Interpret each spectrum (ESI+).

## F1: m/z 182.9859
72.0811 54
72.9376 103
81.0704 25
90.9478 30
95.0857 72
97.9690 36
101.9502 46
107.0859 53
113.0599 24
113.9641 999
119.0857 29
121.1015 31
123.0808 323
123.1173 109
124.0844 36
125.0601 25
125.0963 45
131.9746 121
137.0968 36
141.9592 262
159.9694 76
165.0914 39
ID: Reads as iron adduct ion (FeC5H7N2O2+). Confidence 0.75. RT 265 s.

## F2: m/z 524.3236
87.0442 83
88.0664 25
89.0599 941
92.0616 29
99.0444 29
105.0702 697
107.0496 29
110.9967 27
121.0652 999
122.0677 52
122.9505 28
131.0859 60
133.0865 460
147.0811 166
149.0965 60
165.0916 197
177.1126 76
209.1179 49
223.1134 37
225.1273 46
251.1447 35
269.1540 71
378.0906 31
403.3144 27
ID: Ion formula probably C28H46NO8+. Confidence 0.57. RT 307 s.
Assigned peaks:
87.0442 C4H7O2+
105.0702 C8H9+
121.0652 C8H9O+
131.0859 C10H11+
147.0811 C10H11O+
149.0965 C10H13O+
165.0916 C10H13O2+
209.1179 C12H17O3+
225.1273 C16H17O+
269.1540 C18H21O2+

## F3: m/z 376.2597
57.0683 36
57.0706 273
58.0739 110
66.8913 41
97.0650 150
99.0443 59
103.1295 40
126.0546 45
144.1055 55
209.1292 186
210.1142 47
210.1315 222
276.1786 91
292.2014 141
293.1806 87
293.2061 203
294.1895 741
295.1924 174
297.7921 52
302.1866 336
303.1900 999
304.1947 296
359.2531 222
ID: The ion is C21H34N3O3+. This scan alone may not settle the call. Some main peaks are unassigned, so the spectrum may be mixed. RT 295 s.

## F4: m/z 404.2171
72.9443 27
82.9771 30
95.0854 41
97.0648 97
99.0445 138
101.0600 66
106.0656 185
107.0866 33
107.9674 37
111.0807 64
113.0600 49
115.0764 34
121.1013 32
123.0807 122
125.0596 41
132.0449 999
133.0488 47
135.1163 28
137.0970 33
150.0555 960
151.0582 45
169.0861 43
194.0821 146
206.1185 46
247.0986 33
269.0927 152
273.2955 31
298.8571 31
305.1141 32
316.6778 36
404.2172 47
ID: Small ions: 111.0807 C7H11O+, 106.0656 C7H8N+, 101.0600 C5H9O2+, 99.0445 C5H7O2+, 97.0648 C6H9O+. RT 296 s.

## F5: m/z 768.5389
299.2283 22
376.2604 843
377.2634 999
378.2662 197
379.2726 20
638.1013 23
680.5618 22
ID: [2M+NH4]+ of C21H33N3O3, probably CC(C)(C)C(=O)Nc1cc(NC(=O)C(C)(C)C)cc(NC(=O)C(C)(C)C)c1. This ion alone may not settle the call. Confidence 0.71. RT 295 s.
Assigned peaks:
376.2604 C21H34N3O3+

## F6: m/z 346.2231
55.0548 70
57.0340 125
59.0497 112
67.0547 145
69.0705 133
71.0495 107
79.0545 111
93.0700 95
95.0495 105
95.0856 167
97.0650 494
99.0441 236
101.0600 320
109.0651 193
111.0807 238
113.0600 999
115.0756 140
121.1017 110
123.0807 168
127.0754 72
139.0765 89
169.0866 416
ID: Ion C17H32NO6+, likely [M+NH4]+ of C17H28O6; structure open. Confidence 0.84. RT 266 s.
Assigned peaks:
55.0548 C4H7+
57.0340 C3H5O+
59.0497 C3H7O+
67.0547 C5H7+
69.0705 C5H9+
71.0495 C4H7O+
79.0545 C6H7+
93.0700 C7H9+
95.0495 C6H7O+
95.0856 C7H11+
97.0650 C6H9O+
99.0441 C5H7O2+
101.0600 C5H9O2+
109.0651 C7H9O+
111.0807 C7H11O+
113.0600 C6H9O2+
115.0756 C6H11O2+
121.1017 C9H13+
127.0754 C7H11O2+
139.0765 C8H11O2+
169.0866 C9H13O3+

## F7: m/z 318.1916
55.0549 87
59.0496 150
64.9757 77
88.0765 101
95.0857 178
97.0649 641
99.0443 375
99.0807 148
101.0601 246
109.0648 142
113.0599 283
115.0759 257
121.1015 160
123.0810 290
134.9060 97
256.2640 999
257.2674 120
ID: Ion C15H28NO6+, likely [M+NH4]+ of C15H24O6; structure open. This scan alone may not settle the call. Confidence 0.78. RT 273 s.
Assigned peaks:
55.0549 C4H7+
59.0496 C3H7O+
95.0857 C7H11+
97.0649 C6H9O+
99.0443 C5H7O2+
99.0807 C6H11O+
101.0601 C5H9O2+
109.0648 C7H9O+
113.0599 C6H9O2+
115.0759 C6H11O2+
121.1015 C9H13+

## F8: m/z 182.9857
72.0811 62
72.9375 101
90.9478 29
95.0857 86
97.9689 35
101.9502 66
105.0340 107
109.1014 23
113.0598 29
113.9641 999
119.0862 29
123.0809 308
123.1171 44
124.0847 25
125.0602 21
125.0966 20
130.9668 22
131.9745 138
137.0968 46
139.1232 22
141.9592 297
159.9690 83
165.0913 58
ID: Reads as iron adduct ion (FeC5H7N2O2+). Confidence 0.75. RT 297 s.

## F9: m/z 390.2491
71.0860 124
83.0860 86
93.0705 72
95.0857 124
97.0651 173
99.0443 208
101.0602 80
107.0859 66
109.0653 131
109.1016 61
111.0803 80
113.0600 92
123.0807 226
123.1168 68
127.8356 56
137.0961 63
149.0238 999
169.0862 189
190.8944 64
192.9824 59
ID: Ion formula probably C19H36NO7+. Confidence 0.81. RT 290 s.
Assigned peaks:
71.0860 C5H11+
83.0860 C6H11+
93.0705 C7H9+
95.0857 C7H11+
97.0651 C6H9O+
99.0443 C5H7O2+
101.0602 C5H9O2+
107.0859 C8H11+
109.0653 C7H9O+
109.1016 C8H13+
111.0803 C7H11O+
113.0600 C6H9O2+
123.1168 C9H15+
137.0961 C9H13O+
149.0238 C8H5O3+
169.0862 C9H13O3+

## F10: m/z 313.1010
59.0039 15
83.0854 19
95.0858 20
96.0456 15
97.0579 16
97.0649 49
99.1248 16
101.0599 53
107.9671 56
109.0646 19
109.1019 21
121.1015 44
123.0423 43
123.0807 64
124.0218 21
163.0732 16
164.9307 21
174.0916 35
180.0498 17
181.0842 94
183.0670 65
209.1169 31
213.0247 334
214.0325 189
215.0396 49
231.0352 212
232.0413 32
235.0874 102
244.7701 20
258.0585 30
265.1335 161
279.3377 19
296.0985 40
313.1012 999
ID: Formula candidates: C17H17N2O2S+ (68% of fragment height); C11H18N2NaO7+ (63% of fragment height). If right, neutral C17H16N2O2S, [M+H]+. If C17H17N2O2S+: fragments: 265.1335 C17H17N2O+, 258.0585 C14H12NO2S+, 235.0874 C15H11N2O+, 214.0325 C12H8NOS+, 174.0916 C11H12NO+, 124.0218 C6H6NS+, 121.1015 C9H13+, 109.0646 C7H9O+, 101.0599 C5H9O2+, 97.0649 C6H9O+, 96.0456 C5H6NO+, 95.0858 C7H11+, 83.0854 C6H11+. RT 299 s.

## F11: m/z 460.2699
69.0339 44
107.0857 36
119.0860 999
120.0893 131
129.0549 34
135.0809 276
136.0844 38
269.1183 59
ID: Small ions: 135.0809 C9H11O+, 119.0860 C9H11+. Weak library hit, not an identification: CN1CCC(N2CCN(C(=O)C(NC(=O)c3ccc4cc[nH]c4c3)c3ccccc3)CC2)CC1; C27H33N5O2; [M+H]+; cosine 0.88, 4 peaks. RT 305 s.

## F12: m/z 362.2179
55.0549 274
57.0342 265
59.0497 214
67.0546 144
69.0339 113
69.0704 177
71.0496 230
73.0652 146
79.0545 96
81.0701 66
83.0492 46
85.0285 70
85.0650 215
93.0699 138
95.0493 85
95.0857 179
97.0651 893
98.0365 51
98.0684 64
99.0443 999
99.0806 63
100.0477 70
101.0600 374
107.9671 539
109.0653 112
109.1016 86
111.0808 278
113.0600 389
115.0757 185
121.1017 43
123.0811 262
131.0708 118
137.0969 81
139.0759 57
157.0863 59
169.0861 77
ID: Ion formula probably C17H32NO7+. Confidence 0.67. RT 291 s.
Assigned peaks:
55.0549 C4H7+
57.0342 C3H5O+
59.0497 C3H7O+
67.0546 C5H7+
69.0339 C4H5O+
69.0704 C5H9+
71.0496 C4H7O+
73.0652 C4H9O+
79.0545 C6H7+
81.0701 C6H9+
83.0492 C5H7O+
85.0285 C4H5O2+
85.0650 C5H9O+
93.0699 C7H9+
95.0493 C6H7O+
95.0857 C7H11+
97.0651 C6H9O+
99.0443 C5H7O2+
99.0806 C6H11O+
101.0600 C5H9O2+
109.0653 C7H9O+
109.1016 C8H13+
111.0808 C7H11O+
113.0600 C6H9O2+
115.0757 C6H11O2+
121.1017 C9H13+
131.0708 C6H11O3+
137.0969 C9H13O+
139.0759 C8H11O2+
157.0863 C8H13O3+
169.0861 C9H13O3+

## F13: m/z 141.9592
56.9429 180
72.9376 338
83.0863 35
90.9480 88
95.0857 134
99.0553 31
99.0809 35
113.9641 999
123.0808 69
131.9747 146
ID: Likely inorganic or metal-containing ion. Confidence 0.80. RT 275 s.

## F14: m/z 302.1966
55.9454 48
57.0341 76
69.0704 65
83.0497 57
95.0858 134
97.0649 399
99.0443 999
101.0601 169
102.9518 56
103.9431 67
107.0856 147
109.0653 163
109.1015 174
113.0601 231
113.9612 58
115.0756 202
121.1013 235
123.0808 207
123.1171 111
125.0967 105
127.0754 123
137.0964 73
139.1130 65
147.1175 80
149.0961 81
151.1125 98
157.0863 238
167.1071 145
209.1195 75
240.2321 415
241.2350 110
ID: Ion C15H28NO5+, likely [M+NH4]+ of C15H24O5; structure open. Confidence 0.90. RT 270 s.
Assigned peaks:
57.0341 C3H5O+
69.0704 C5H9+
83.0497 C5H7O+
95.0858 C7H11+
97.0649 C6H9O+
99.0443 C5H7O2+
101.0601 C5H9O2+
107.0856 C8H11+
109.0653 C7H9O+
109.1015 C8H13+
113.0601 C6H9O2+
115.0756 C6H11O2+
121.1013 C9H13+
123.1171 C9H15+
125.0967 C8H13O+
127.0754 C7H11O2+
137.0964 C9H13O+
139.1130 C9H15O+
147.1175 C11H15+
149.0961 C10H13O+
151.1125 C10H15O+
157.0863 C8H13O3+
167.1071 C10H15O2+

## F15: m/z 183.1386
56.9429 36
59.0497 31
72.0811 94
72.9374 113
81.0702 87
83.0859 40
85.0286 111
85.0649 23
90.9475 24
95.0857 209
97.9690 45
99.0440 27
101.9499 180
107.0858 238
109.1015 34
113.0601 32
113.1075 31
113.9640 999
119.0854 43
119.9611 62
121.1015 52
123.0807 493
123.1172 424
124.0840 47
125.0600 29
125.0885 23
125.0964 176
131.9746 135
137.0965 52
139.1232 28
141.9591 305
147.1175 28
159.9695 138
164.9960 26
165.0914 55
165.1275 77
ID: Ion C11H19O2+, likely [M+H]+ of C11H18O2; structure open. Some main peaks are unassigned, so the spectrum may be mixed. RT 272 s.

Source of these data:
Organism: Homo sapiens
MS platform: Q Exactive
Method: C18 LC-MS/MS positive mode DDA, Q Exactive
Treatment: peroxymonosulfate bleaching
Material: tooth crown (enamel and dentin)
Data set: phase 3 300 human teeth samples
MassIVE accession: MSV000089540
